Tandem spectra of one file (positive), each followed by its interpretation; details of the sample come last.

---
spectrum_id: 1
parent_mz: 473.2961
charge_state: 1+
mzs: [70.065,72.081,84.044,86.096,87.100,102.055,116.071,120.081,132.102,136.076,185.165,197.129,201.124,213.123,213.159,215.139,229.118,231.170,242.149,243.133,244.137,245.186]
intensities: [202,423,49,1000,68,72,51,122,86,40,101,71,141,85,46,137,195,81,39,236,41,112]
ann: ["C4H8N+","C4H10N+","C4H6NO+","C5H12N+",null,"C4H8NO2+","C5H10NO2+","C8H10N+","C6H14NO2+","C8H10NO+","C10H21N2O+","C10H17N2O2+","C9H17N2O3+","C10H17N2O3+","C11H21N2O2+","C10H19N2O3+","C10H17N2O4+","C11H23N2O3+",null,"C11H19N2O4+",null,"C12H25N2O3+"]
Interpretation: Ion C22H41N4O7+, likely [M+H]+ of C22H40N4O7; structure open. Confidence 0.73. Eluted at 2.6 min.

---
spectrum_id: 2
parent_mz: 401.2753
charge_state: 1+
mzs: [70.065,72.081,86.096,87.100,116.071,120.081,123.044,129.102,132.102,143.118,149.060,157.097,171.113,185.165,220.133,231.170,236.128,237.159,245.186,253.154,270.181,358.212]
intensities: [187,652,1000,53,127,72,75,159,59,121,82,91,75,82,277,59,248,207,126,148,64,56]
ann: ["C4H8N+","C4H10N+","C5H12N+",null,"C5H10NO2+","C8H10N+","C7H7O2+","C6H13N2O+","C6H14NO2+","C7H15N2O+","C9H9O2+","C7H13N2O2+","C8H15N2O2+","C10H21N2O+","C13H18NO2+","C11H23N2O3+",null,"C13H21N2O2+","C12H25N2O3+","C13H21N2O3+","C13H24N3O3+",null]
Interpretation: Ion C19H37N4O5+, likely [M+H]+ of C19H36N4O5; structure open. Likely class: Polypeptides. A better scan would help confirm this. Confidence 0.93. Eluted at 2.7 min.

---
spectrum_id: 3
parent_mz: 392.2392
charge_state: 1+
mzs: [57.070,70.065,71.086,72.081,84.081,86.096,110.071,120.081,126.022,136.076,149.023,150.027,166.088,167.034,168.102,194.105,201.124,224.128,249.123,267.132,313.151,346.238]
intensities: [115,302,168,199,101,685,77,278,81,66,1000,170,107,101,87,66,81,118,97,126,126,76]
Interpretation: Small ions: 120.081 C8H10N+, 86.096 C5H12N+, 84.081 C5H10N+, 72.081 C4H10N+, 71.086 C5H11+, 70.065 C4H8N+, 57.070 C4H9+. No confident formula. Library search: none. Eluted at 2.7 min.

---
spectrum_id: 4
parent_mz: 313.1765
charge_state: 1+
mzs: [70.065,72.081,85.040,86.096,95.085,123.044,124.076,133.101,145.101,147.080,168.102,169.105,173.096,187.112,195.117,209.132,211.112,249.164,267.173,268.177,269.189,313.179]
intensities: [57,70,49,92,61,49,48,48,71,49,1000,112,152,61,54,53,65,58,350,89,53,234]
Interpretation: Best ion formula, uncertain: C20H25O3+. Some main peaks are unassigned, so the spectrum may be mixed. Eluted at 2.8 min.

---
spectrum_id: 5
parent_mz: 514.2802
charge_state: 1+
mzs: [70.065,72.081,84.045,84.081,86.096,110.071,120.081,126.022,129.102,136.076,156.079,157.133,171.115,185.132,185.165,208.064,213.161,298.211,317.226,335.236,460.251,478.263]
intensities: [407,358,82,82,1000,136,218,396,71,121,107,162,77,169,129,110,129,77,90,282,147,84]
ann: ["C4H8N+","C4H10N+","C4H6NO+","C5H10N+","C5H12N+",null,"C8H10N+","C2H8NO3S+",null,"C8H10NO+",null,null,null,"C14H17+",null,"C7H14NO4S+",null,null,"C24H29+","C24H31O+","C26H38NO4S+ loss of 3 H2O","C26H40NO5S+ loss of 2 H2O"]
Interpretation: Best ion formula, uncertain: C26H44NO7S+. Likely class: Steroids and steroid derivatives. A better scan would help confirm this. Confidence 0.77. Eluted at 2.8 min.

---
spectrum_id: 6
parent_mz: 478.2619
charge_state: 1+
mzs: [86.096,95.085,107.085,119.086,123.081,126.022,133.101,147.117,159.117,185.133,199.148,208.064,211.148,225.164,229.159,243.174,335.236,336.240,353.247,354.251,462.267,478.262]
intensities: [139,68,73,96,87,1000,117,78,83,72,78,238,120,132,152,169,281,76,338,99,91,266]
ann: ["C5H12N+","C7H11+","C8H11+","C9H11+","C8H11O+","C2H8NO3S+","C10H13+","C11H15+","C12H15+","C14H17+","C15H19+","C7H14NO4S+","C16H19+","C17H21+","C16H21O+","C17H23O+","C24H31O+",null,"C24H33O2+",null,null,"precursor"]
Interpretation: [M+H-2H2O]+ of C26H43NO7S; probably CC(CCC(=O)NCCS(=O)(=O)O)C1CCC2C3C(O)CC4CC(=O)CCC4(C)C3CC(O)C12C or a near isomer. Likely class: Steroids and steroid derivatives. Confidence 0.81. Eluted at 2.9 min.

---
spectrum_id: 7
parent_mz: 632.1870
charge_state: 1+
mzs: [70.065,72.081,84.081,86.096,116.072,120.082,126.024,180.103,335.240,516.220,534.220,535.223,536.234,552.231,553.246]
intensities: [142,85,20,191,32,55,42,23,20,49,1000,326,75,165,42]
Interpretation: Losses from the precursor: SO3 to 552.231. Small ions: 86.096 C5H12N+, 72.081 C4H10N+, 70.065 C4H8N+. No confident formula. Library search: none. Eluted at 3.0 min.

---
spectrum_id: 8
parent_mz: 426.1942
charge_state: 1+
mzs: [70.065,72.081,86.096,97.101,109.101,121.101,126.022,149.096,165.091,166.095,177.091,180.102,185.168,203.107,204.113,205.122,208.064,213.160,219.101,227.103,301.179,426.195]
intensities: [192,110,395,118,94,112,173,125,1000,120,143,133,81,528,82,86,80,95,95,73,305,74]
ann: ["C4H8N+","C4H10N+","C5H12N+","C7H13+","C8H13+","C9H13+","C2H8NO3S+","C10H13O+","C10H13O2+",null,"C11H13O2+","C10H14NO2+",null,"C13H15O2+",null,"C13H17O2+","C7H14NO4S+",null,"C13H15O3+",null,"C19H25O3+","precursor"]
Interpretation: Best ion formula, uncertain: C21H32NO6S+. Confidence 0.72. Eluted at 3.0 min.

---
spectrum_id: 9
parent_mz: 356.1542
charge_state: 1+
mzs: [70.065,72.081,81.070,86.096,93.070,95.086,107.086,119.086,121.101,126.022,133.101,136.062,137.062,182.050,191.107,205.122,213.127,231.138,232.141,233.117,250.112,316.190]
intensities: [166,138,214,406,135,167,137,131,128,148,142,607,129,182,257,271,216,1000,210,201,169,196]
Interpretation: Best ion formula, uncertain: C13H26NO10+. The call may need more than this one scan. Some main peaks are unassigned, so the spectrum may be mixed. Eluted at 3.0 min.

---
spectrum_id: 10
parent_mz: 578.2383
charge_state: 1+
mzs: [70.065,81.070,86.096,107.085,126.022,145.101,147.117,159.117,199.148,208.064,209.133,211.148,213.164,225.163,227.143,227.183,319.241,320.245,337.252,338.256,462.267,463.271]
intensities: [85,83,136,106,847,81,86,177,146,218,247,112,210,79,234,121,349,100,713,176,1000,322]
ann: ["C4H8N+","C6H9+","C5H12N+","C8H11+","C2H8NO3S+","C11H13+","C11H15+","C12H15+","C15H19+","C7H14NO4S+","C16H17+","C16H19+","C16H21+","C17H21+","C16H19O+","C14H27S+","C24H31+",null,"C24H33O+",null,null,null]
Interpretation: Tentatively 3-Sulfocholyltaurine, CC(CCC(=O)NCCS(=O)(=O)O)C1CCC2C3C(O)CC4CC(OS(=O)(=O)O)CCC4(C)C3CC(O)C12C or a related isomer (C26H45NO10S2, [M+H-H2O]+). Likely class: Steroids and steroid derivatives. Confidence 0.52. Eluted at 3.0 min.
Ranked candidates: 3-Sulfocholyltaurine, CC(CCC(=O)NCCS(=O)(=O)O)C1CCC2C3C(O)CC4CC(OS(=O)(=O)O)CCC4(C)C3CC(O)C12C as [M+H-H2O]+, p=0.20; CC(CCC(=O)NCCS(=O)(=O)O)C1CCC2C3C(OS(=O)(=O)O)CC4CC(O)CCC4(C)C3CC(O)C12C as [M+H-H2O]+, p=0.07; CC(CCC(=O)NCCS(=O)(=O)O)C1CCC2C3C(O)C=C4CC(OS(=O)(=O)O)CCC4(C)C3CCC12C as [M+H]+, p=0.06; something else, p=0.67

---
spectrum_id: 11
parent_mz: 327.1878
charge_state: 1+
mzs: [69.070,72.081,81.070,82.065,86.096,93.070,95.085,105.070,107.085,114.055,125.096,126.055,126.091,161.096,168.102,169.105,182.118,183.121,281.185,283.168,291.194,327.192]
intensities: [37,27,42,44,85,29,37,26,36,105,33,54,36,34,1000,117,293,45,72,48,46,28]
ann: [null,null,"C6H9+","C5H8N+","C5H12N+",null,null,null,null,"C5H8NO2+",null,"C6H8NO2+",null,null,"C9H14NO2+",null,"C10H16NO2+",null,"C15H25N2O3+ loss of CH2O2",null,null,"precursor"]
Interpretation: Ion C16H27N2O5+, likely [M+H]+ of C16H26N2O5; structure open. Confidence 0.71. Eluted at 3.1 min.

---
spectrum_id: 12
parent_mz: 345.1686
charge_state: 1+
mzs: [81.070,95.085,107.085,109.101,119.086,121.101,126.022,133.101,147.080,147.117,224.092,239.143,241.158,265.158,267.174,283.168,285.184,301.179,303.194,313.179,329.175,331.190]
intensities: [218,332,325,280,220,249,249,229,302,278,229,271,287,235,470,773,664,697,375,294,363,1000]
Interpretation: Losses from the precursor: CO2 to 301.179. Small ions: 147.117 C11H15+, 133.101 C10H13+, 121.101 C9H13+, 119.086 C9H11+, 109.101 C8H13+, 107.085 C8H11+, 95.085 C7H11+, 81.070 C6H9+. No confident formula. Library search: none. Eluted at 3.2 min.

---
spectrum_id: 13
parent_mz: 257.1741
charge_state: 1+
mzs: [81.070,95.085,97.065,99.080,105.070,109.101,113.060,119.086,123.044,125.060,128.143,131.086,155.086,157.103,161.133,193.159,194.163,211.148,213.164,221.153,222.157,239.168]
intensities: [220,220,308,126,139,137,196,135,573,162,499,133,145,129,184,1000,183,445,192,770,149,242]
ann: ["C6H9+","C7H11+","C6H9O+","C6H11O+","C8H9+","C8H13+","C6H9O2+","C9H11+","C7H7O2+","C7H9O2+",null,"C10H11+","C12H11+",null,"C12H17+ loss of C2H8O4","C13H21O+ loss of CH2O2 + H2O",null,null,null,"C14H21O2+ loss of 2 H2O",null,null]
Interpretation: Ion C14H25O4+, likely [M+H]+ of C14H24O4; structure open. Confidence 0.90. Eluted at 3.3 min.

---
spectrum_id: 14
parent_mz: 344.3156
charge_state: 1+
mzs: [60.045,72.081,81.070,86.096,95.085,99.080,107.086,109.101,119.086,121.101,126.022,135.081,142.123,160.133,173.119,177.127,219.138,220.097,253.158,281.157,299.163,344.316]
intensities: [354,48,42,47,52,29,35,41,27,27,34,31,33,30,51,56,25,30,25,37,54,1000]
ann: ["C2H6NO+","C4H10N+","C6H9+","C5H12N+","C7H11+","C6H11O+","C8H11+","C8H13+","C9H11+","C9H13+",null,"C9H11O+","C8H16NO+","C8H18NO2+",null,"C12H17O+",null,null,null,null,null,"precursor"]
Interpretation: Best ion formula, uncertain: C20H42NO3+. Confidence 0.70. Eluted at 3.3 min.

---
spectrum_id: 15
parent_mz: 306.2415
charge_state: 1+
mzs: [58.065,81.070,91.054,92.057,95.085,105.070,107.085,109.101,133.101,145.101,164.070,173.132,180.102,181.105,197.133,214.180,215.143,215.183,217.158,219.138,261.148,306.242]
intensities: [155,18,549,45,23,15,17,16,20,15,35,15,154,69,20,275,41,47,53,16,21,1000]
ann: ["C3H8N+",null,"C7H7+",null,"C7H11+",null,null,null,null,null,"C9H10NO2+",null,"C10H14NO2+",null,null,"C12H24NO2+ loss of C7H8",null,null,"C15H21O+ loss of C4H11NO",null,null,"precursor"]
Interpretation: Best ion formula, uncertain: C19H32NO2+. A better scan would help confirm this. Confidence 0.72. Eluted at 3.4 min.

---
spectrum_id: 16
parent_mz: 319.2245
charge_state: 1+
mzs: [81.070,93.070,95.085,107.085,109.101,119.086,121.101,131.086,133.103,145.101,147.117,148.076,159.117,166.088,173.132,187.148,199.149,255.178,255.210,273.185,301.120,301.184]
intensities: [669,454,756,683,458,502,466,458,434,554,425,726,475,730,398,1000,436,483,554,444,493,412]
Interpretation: Losses from the precursor: C2H6O to 273.185, CH2O2 + H2O to 255.210. Small ions: 173.132 C13H17+, 159.117 C12H15+, 147.117 C11H15+, 145.101 C11H13+, 131.086 C10H11+, 121.101 C9H13+, 119.086 C9H11+, 109.101 C8H13+, 107.085 C8H11+, 95.085 C7H11+, 93.070 C7H9+, 81.070 C6H9+. No confident formula. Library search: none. Eluted at 3.4 min.

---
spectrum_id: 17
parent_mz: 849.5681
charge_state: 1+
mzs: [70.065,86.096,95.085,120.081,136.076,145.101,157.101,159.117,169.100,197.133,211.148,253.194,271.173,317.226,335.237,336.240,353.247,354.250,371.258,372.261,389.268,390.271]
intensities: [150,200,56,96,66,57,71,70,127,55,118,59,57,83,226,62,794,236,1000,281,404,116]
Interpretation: Small ions: 159.117 C12H15+, 157.101 C12H13+, 145.101 C11H13+, 120.081 C8H10N+, 95.085 C7H11+, 86.096 C5H12N+, 70.065 C4H8N+. No confident formula. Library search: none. Eluted at 3.5 min.

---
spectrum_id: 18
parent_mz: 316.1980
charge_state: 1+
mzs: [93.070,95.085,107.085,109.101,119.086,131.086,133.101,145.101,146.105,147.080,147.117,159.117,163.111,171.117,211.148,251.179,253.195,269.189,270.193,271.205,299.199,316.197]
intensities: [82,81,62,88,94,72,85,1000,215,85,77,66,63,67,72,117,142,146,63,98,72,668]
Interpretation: Best ion formula, uncertain: C20H27O3+. The selected precursor is its M+1 isotope peak. Confidence 0.68. Eluted at 3.5 min.

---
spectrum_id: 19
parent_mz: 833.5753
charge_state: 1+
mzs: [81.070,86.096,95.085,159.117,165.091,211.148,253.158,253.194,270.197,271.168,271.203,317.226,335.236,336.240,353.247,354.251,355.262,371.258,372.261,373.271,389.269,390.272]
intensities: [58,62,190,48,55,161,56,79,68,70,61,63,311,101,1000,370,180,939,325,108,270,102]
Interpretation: Small ions: 95.085 C7H11+, 86.096 C5H12N+, 81.070 C6H9+. No confident formula. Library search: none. Eluted at 3.6 min.

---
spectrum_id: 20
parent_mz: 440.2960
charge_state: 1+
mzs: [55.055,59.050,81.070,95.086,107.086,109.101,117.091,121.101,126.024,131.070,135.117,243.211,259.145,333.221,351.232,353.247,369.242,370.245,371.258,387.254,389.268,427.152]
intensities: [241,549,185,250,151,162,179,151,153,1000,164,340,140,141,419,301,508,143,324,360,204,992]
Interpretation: Small ions: 135.117 C10H15+, 121.101 C9H13+, 109.101 C8H13+, 107.086 C8H11+, 95.086 C7H11+, 81.070 C6H9+, 59.050 C3H7O+, 55.055 C4H7+. No confident formula. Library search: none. Eluted at 3.7 min.

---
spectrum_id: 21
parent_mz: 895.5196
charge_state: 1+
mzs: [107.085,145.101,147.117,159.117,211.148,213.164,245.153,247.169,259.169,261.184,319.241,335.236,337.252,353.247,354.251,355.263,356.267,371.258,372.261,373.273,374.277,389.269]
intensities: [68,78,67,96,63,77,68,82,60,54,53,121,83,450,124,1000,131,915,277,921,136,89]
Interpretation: Small ions: 159.117 C12H15+, 147.117 C11H15+, 145.101 C11H13+, 107.085 C8H11+. No confident formula. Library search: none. Eluted at 3.7 min.

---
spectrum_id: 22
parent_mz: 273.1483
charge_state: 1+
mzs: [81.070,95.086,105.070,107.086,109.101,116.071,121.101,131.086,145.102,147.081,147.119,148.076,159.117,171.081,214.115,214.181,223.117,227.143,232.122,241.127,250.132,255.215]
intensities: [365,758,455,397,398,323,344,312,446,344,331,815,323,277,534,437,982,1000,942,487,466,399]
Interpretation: Losses from the precursor: CH2O2 to 227.143. Small ions: 159.117 C12H15+, 145.102 C11H13+, 131.086 C10H11+, 121.101 C9H13+, 109.101 C8H13+, 107.086 C8H11+, 105.070 C8H9+, 95.086 C7H11+, 81.070 C6H9+. No confident formula. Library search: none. Eluted at 3.7 min.

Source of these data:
Organism: Mus musculus
Instrument: Q-Exactive
Preparation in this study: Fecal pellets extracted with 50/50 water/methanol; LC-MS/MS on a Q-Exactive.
Sample metadata: genotype: LDLR knockout; dose: 8 weeks; material: feces; medium: high-fat diet; extract: 50/50 water/methanol; cage: 2; latitude and longitude as deposited: 32.84 N, 117.26 W; time: collection 13; treatment: intermittent hypoxia (IHH); setting: In chamber
Study: Mouse Fecal Metabolites
Tags: Mouse, Fecal, Feces
MassIVE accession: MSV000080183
